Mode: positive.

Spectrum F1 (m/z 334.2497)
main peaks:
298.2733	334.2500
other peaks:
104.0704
Best ion formula, uncertain: C19H37KNO+. This ion alone may not settle the call. Some main peaks are unassigned, so the spectrum may be mixed. Retention time: 267 s.

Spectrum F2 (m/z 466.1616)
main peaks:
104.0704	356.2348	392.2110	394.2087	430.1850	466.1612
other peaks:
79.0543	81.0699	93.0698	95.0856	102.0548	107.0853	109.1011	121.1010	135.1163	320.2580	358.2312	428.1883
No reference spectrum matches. Formula: undetermined. Losses from the precursor: HCl to 430.1850. Fragments with one fitting formula: 135.1163 C10H15+, 121.1010 C9H13+, 109.1011 C8H13+, 107.0853 C8H11+, 104.0704 C4H10NO2+, 102.0548 C4H8NO2+, 95.0856 C7H11+, 93.0698 C7H9+, 81.0699 C6H9+, 79.0543 C6H7+. Retention time: 291 s.

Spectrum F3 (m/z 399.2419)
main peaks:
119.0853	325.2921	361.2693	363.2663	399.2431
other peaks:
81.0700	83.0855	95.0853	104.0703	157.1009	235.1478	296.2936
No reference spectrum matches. Formula: undetermined. Losses from the precursor: HCl to 363.2663. Fragments with one fitting formula: 119.0853 C9H11+, 104.0703 C4H10NO2+, 95.0853 C7H11+, 83.0855 C6H11+. Retention time: 303 s.

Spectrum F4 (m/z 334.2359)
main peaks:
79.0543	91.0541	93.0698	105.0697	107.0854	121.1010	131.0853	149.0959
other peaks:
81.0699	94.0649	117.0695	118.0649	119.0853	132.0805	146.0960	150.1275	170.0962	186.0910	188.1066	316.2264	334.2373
Likely formula C20H31NO3 ([M+H]+, ion C20H32NO3+). Retention time: 319 s.
Annotated peaks: 334.2373: C20H32NO3+ precursor; 316.2264: C20H30NO2+ loss of H2O; 188.1066: C12H14NO+; 170.0962: C12H12N+; 150.1275: C10H16N+; 149.0959: C10H13O+; 146.0960: C10H12N+; 132.0805: C9H10N+; 131.0853: C10H11+; 121.1010: C9H13+; 119.0853: C9H11+; 118.0649: C8H8N+; 117.0695: C9H9+; 107.0854: C8H11+; 105.0697: C8H9+; 94.0649: C6H8N+; 93.0698: C7H9+; 91.0541: C7H7+; 81.0699: C6H9+; 79.0543: C6H7+

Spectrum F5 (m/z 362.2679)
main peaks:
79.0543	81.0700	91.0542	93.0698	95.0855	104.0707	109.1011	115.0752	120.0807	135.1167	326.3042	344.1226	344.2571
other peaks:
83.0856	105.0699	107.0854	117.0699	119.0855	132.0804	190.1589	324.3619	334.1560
Composition C22H36NO3+; not identified further. Retention time: 344 s.
Annotated peaks: 344.2571: C22H34NO2+ loss of H2O; 190.1589: C13H20N+; 135.1167: C10H15+; 132.0804: C9H10N+; 120.0807: C8H10N+; 119.0855: C9H11+; 117.0699: C9H9+; 115.0752: C6H11O2+; 109.1011: C8H13+; 107.0854: C8H11+; 105.0699: C8H9+; 104.0707: C4H10NO2+; 95.0855: C7H11+; 93.0698: C7H9+; 91.0542: C7H7+; 83.0856: C6H11+; 81.0700: C6H9+; 79.0543: C6H7+

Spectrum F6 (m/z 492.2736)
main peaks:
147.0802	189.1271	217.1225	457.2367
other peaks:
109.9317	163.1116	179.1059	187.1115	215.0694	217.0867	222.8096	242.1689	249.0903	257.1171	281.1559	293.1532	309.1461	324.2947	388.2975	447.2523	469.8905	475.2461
Likely formula C30H34O5 ([M+NH4]+, ion C30H38NO5+). Retention time: 365 s.
Annotated peaks: 475.2461: C30H35O5+ loss of NH3; 457.2367: C30H33O4+ loss of H2O + NH3; 447.2523: C29H35O4+ loss of CH3NO; 293.1532: C20H21O2+; 257.1171: C16H17O3+; 249.0903: C17H13O2+; 217.1225: C14H17O2+; 215.0694: C13H11O3+; 189.1271: C13H17O+; 187.1115: C13H15O+; 179.1059: C11H15O2+; 163.1116: C11H15O+; 147.0802: C10H11O+

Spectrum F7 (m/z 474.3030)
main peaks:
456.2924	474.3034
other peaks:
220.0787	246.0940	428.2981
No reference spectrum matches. Ranked ion formulas (unconfirmed): C22H45NNaO8+, score 0.55; C28H44NO3S+, score 0.45. If right, neutral C22H45NO8, [M+Na]+. Under C22H45NNaO8+: fragment formulas: 456.2924 C22H43NNaO7+, 428.2981 C21H43NNaO6+, 246.0940 C8H17NNaO6+, 220.0787 C6H15NNaO6+. Losses from the precursor: H2O to 456.2924, CH2O2 to 428.2981. Retention time: 453 s.

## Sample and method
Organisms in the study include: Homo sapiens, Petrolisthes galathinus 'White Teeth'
Instrument: Q Exactive
Preparation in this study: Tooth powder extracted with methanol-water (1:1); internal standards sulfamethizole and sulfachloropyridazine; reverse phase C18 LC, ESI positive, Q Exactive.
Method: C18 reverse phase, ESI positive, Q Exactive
Extract: methanol-water (1:1)
Data set: phase2 1000 teeth
MassIVE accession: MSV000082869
